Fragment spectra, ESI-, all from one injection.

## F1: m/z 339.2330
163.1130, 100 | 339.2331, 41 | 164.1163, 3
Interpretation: Likely 2,2`-Methylenebis(6-tert-butyl-p-cresol), Cc1cc(Cc2cc(C)cc(C(C)(C)C)c2O)c(O)c(C(C)(C)C)c1 (C23H32O2, [M-H]-). Class: Benzene and substituted derivatives. Estimated probability 0.88. CE 27.5.
Chance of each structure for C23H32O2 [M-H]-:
- 2,2`-Methylenebis(6-tert-butyl-p-cresol), Cc1cc(Cc2cc(C)cc(C(C)(C)C)c2O)c(O)c(C(C)(C)C)c1 88%
- none of these 12%
Peak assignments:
- 339.2331: precursor
- 163.1130: C11H15O-

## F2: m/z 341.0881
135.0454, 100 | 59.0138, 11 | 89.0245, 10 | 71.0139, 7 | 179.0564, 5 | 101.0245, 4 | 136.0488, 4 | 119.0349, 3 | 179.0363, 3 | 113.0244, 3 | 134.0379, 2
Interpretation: [M-H]- of C15H18O9; probably Caffeic acid 3-glucoside, O=C(O)C=Cc1ccc(O)c(OC2OC(CO)C(O)C(O)C2O)c1 or a near isomer. Class: Organooxygen compounds. Estimated probability 0.84. CE 27.5.
Chance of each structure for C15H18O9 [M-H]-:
- Glucocaffeic acid, O=C(O)C=Cc1ccc(OC2OC(CO)C(O)C(O)C2O)c(O)c1 10%
- Caffeic acid hexoside, O=C(C=Cc1ccc(O)c(O)c1)OC1OC(CO)C(O)C(O)C1O 10%
- Caffeic acid 3-glucoside, O=C(O)C=Cc1ccc(O)c(OC2OC(CO)C(O)C(O)C2O)c1 6%
- none of these 74%
Peak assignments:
- 179.0564: C6H11O6-
- 135.0454: C8H7O2-
- 89.0245: C3H5O3-
- 71.0139: C3H3O2-
- 59.0138: C2H3O2-

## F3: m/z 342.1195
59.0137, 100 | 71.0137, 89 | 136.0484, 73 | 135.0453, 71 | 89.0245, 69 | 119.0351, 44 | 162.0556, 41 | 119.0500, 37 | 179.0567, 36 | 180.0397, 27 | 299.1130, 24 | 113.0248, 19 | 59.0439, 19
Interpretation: Tentative composition C15H20NO8-. Estimated probability 0.87. CE 27.5.
Peak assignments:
- 299.1130: C14H19O7- (loss of HNCO)
- 179.0567: C6H11O6-
- 162.0556: C9H8NO2-
- 135.0453: C8H7O2-
- 119.0500: C8H7O-
- 119.0351: C4H7O4-
- 113.0248: C5H5O3-
- 89.0245: C3H5O3-
- 71.0137: C3H3O2-
- 59.0137: C2H3O2-

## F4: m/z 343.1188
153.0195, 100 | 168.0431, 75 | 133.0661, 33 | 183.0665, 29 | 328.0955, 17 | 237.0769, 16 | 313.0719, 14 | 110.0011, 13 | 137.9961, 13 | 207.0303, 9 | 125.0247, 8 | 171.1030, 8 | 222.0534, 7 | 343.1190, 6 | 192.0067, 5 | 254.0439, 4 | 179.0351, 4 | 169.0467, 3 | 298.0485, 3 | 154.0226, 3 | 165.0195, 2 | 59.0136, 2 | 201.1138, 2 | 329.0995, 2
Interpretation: [M-H]- of C19H20O6; a weak lead is COc1cc2c(c(OC)c1OC)C(=O)C(Cc1ccccc1O)CO2 or something close to it. Estimated probability 0.50. CE 27.5.
Chance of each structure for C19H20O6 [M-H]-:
- COc1cc2c(c(OC)c1OC)C(=O)C(Cc1ccccc1O)CO2 22%
- COc1cc(OC)c2c(c1OC)OCC(Cc1ccccc1O)C2=O (in silico) 3%
- none of these 75%
Peak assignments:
- 343.1190: precursor
- 328.0955: C18H16O6-•
- 313.0719: C17H13O6- (loss of C2H6)
- 237.0769: C12H13O5-
- 207.0303: C10H7O5-
- 183.0665: C9H11O4-
- 168.0431: C8H8O4-•
- 153.0195: C7H5O4-
- 133.0661: C9H9O-
- 125.0247: C6H5O3-

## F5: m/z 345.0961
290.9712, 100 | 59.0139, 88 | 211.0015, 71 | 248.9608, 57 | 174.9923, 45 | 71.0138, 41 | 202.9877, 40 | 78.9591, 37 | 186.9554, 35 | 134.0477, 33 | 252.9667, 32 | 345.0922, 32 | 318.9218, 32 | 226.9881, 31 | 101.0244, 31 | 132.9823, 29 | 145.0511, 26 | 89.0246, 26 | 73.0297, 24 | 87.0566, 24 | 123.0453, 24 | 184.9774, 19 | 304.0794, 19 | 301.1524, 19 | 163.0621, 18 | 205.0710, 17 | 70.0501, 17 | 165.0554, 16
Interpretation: Small ions: 123.0453 C7H7O2-, 101.0244 C4H5O3-, 89.0246 C3H5O3-, 87.0566 C3H7N2O-, 73.0297 C3H5O2-, 71.0138 C3H3O2-, 59.0139 C2H3O2-. Often a marker: 89.0246 (lactate); isomers are possible. Formula: undetermined. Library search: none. CE 27.5.

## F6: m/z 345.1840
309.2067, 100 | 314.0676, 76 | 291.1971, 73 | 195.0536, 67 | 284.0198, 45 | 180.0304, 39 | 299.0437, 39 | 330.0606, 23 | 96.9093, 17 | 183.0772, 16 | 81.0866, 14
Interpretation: Tentative composition C18H30ClO4-. Some main peaks are unassigned, so the spectrum may be mixed. CE 27.5.

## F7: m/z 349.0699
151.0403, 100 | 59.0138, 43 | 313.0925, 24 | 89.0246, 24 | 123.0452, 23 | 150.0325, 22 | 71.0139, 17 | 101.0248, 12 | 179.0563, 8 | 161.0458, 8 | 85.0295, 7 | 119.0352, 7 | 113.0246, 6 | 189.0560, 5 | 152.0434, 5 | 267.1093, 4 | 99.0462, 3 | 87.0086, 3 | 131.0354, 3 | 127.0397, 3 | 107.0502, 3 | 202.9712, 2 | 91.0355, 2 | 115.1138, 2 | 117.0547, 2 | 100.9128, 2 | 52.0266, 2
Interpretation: Small ions: 123.0452 C7H7O2-, 119.0352 C4H7O4-, 113.0246 C5H5O3-, 101.0248 C4H5O3-, 89.0246 C3H5O3-, 85.0295 C4H5O2-, 71.0139 C3H3O2-, 59.0138 C2H3O2-. Often a marker: 89.0246 (lactate); isomers are possible. Ranked ion formulas (unconfirmed): C20H13O6- 0.19. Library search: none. CE 27.5.

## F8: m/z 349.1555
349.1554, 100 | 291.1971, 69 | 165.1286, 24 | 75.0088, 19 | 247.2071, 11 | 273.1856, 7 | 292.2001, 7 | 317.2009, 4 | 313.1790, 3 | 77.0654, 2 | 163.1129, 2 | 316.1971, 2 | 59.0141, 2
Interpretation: Small ions: 165.1286 C11H17O-, 75.0088 C2H3O3-. Formula: undetermined. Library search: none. CE 27.5.

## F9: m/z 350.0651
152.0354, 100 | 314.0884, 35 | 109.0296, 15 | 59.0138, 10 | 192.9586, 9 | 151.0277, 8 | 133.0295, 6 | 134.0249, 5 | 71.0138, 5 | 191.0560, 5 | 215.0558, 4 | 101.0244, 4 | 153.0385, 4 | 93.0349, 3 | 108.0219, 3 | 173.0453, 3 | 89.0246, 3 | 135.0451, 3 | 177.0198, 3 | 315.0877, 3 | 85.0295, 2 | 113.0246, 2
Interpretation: Mass differences fit HCl to 314.0884. Small ions: 109.0296 C6H5O2-, 59.0138 C2H3O2-. Ranked ion formulas (unconfirmed): C13H17ClNO8- 0.11. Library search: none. CE 27.5.

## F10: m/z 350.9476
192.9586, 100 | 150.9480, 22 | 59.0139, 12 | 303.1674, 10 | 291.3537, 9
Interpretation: Likely inorganic or metal-containing ion. Estimated probability 0.65. CE 27.5.

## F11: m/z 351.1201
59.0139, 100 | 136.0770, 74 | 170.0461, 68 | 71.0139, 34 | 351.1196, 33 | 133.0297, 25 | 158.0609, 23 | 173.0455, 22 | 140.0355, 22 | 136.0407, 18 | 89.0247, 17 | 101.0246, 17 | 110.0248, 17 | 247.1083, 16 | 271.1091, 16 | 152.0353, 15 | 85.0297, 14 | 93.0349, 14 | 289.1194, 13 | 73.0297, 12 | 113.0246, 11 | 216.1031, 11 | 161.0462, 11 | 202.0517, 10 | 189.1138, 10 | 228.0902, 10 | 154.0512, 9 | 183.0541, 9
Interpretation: Small ions: 154.0512 C7H8NO3-, 140.0355 C6H6NO3-, 136.0770 C8H10NO-, 113.0246 C5H5O3-, 110.0248 C5H4NO2-, 101.0246 C4H5O3-, 93.0349 C6H5O-, 89.0247 C3H5O3-, 85.0297 C4H5O2-, 73.0297 C3H5O2-, 71.0139 C3H3O2-, 59.0139 C2H3O2-. Often a marker: 89.0247 (lactate); isomers are possible. Ranked ion formulas (unconfirmed): C16H19N2O7- 0.45. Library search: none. CE 27.5.

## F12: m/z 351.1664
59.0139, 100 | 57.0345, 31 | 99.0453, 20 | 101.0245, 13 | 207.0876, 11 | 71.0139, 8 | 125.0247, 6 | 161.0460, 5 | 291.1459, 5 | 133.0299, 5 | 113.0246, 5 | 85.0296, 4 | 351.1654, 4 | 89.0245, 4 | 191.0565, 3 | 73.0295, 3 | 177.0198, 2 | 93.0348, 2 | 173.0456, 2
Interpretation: Tentative composition C15H27O9-. Estimated probability 0.71. CE 27.5.
Peak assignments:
- 351.1654: precursor
- 291.1459: C13H23O7- (loss of C2H4O2)
- 207.0876: C8H15O6-
- 161.0460: C6H9O5-
- 133.0299: C8H5O2-
- 125.0247: C6H5O3-
- 113.0246: C5H5O3-
- 101.0245: C4H5O3-
- 99.0453: C5H7O2-
- 85.0296: C4H5O2-
- 71.0139: C3H3O2-
- 59.0139: C2H3O2-
- 57.0345: C3H5O-

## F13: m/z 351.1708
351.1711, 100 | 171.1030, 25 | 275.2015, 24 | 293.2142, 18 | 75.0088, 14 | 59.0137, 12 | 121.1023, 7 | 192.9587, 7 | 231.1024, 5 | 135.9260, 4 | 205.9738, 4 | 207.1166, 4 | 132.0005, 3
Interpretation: Small ions: 171.1030 C9H15O3-, 121.1023 C9H13-, 75.0088 C2H3O3-, 59.0137 C2H3O2-. Formula: undetermined. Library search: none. CE 27.5.

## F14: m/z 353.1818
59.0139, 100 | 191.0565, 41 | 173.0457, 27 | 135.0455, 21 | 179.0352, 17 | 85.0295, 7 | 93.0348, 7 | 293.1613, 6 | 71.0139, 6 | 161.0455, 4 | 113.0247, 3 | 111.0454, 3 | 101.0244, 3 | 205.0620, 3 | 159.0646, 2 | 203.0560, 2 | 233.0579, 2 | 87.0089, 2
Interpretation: Tentative composition C15H29O9-. Estimated probability 0.51. CE 27.5.
Peak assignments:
- 293.1613: C13H25O7- (loss of C2H4O2)
- 191.0565: C7H11O6-
- 179.0352: C9H7O4-
- 173.0457: C7H9O5-
- 161.0455: C6H9O5-
- 135.0455: C8H7O2-
- 93.0348: C6H5O-
- 85.0295: C4H5O2-
- 71.0139: C3H3O2-
- 59.0139: C2H3O2-

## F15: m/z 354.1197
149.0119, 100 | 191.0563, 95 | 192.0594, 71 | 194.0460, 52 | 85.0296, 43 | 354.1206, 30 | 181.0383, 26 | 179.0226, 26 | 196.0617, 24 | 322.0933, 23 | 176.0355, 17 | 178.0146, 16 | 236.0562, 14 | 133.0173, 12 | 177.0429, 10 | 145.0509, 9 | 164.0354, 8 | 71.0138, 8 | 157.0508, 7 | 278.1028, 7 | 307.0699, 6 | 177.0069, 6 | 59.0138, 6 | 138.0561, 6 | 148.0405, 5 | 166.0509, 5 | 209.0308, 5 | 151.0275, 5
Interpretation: Mass differences fit CH4O to 322.0933. Small ions: 145.0509 C6H9O4-, 138.0561 C7H8NO2-, 85.0296 C4H5O2-, 71.0138 C3H3O2-, 59.0138 C2H3O2-. Formula: undetermined. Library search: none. CE 27.5.

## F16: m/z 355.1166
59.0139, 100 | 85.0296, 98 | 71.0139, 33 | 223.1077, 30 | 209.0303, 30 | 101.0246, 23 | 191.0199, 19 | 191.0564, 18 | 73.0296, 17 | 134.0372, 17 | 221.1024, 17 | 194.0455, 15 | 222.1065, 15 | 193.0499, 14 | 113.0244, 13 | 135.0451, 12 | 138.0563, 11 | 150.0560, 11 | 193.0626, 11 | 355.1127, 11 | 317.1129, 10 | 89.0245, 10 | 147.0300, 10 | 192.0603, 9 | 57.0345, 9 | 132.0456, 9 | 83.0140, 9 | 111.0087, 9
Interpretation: Small ions: 138.0563 C7H8NO2-, 113.0244 C5H5O3-, 111.0087 C5H3O3-, 101.0246 C4H5O3-, 89.0245 C3H5O3-, 85.0296 C4H5O2-, 83.0140 C4H3O2-, 73.0296 C3H5O2-, 71.0139 C3H3O2-, 59.0139 C2H3O2-, 57.0345 C3H5O-. Formula: undetermined. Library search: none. CE 27.5.

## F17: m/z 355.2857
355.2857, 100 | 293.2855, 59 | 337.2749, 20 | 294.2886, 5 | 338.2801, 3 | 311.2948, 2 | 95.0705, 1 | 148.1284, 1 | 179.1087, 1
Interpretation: [M-H]- of C21H40O4; a weak lead is Japanic acid, O=C(O)CCCCCCCCCCCCCCCCCCCC(=O)O or something close to it. Class: Fatty Acyls. Estimated probability 0.51. CE 27.5.
Chance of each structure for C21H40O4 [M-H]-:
- Japanic acid, O=C(O)CCCCCCCCCCCCCCCCCCCC(=O)O 39%
- none of these 61%
Peak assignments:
- 355.2857: precursor
- 337.2749: C21H37O3- (loss of H2O)
- 293.2855: C20H37O- (loss of CH2O3)

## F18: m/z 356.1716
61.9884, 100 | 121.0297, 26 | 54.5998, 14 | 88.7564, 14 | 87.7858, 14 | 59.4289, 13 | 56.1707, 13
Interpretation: Composition C17H26NO7-; not identified further. Estimated probability 0.98. CE 27.5.
Peak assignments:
- 121.0297: C7H5O2-

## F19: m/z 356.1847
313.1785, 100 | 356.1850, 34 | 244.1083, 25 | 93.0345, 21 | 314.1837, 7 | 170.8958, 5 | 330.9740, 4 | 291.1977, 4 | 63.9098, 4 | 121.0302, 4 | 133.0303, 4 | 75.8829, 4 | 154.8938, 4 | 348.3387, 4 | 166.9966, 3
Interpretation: Mass differences fit HNCO to 313.1785. Small ions: 93.0345 C6H5O-. Often a marker: 93.0345 (phenolate); isomers are possible. Ranked ion formulas (unconfirmed): C14H31NO7P- 0.44. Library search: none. CE 27.5.

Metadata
Species named by the depositors: Aconitum carmichaelii
MS platform: Q Exactive
Title: Reference metabolome of Aconitum carmichaelii, several tissues, redundant spectra removed
